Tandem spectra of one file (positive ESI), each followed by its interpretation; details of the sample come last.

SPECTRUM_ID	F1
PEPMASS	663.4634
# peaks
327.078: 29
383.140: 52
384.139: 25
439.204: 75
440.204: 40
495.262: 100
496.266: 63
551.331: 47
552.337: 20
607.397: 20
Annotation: [M+H]+ of C42H63O4P, probably Tris(2,4-di-tert-butylphenyl)phosphate, CC(C)(C)c1ccc(OP(=O)(Oc2ccc(C(C)(C)C)cc2C(C)(C)C)Oc2ccc(C(C)(C)C)cc2C(C)(C)C)c(C(C)(C)C)c1. Estimated probability 0.78. Retention 9.0 min.
Peak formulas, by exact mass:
  551.331 C34H48O4P+
  495.262 C30H40O4P+
  439.204 C26H32O4P+
  383.140 C22H24O4P+
Structure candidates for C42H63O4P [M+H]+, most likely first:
  Tris(2,4-di-tert-butylphenyl)phosphate, CC(C)(C)c1ccc(OP(=O)(Oc2ccc(C(C)(C)C)cc2C(C)(C)C)Oc2ccc(C(C)(C)C)cc2C(C)(C)C)c(C(C)(C)C)c1 (0.78)
  something else (0.22)

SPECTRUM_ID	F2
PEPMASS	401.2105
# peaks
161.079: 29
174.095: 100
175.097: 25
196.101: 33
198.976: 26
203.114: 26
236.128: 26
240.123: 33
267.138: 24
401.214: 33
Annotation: Ion formula probably C22H29N2O5+. Estimated probability 0.79. Retention 3.3 min.
Peak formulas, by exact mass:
  267.138 C18H19O2+
  240.123 C12H18NO4+
  236.128 C13H18NO3+
  161.079 C7H13O4+

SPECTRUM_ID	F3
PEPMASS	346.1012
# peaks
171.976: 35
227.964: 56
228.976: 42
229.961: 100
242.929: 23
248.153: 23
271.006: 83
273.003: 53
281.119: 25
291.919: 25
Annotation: Ion formula probably C14H21ClN3O3S+. A better scan would help confirm this. Much of the strong signal is not assigned to this ion. Retention 3.3 min.

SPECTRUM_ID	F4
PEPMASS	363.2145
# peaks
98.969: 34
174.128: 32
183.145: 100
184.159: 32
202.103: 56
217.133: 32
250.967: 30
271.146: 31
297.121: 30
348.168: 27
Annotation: Ion formula probably C20H28N4NaO+. Another ion of the same compound would help confirm this. Retention 3.6 min.

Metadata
Acquired on: maXis
Run type: standard
Extract: methanol
Dose: 10 µM
Title: NIH Pharmacologically Active Library
Accession: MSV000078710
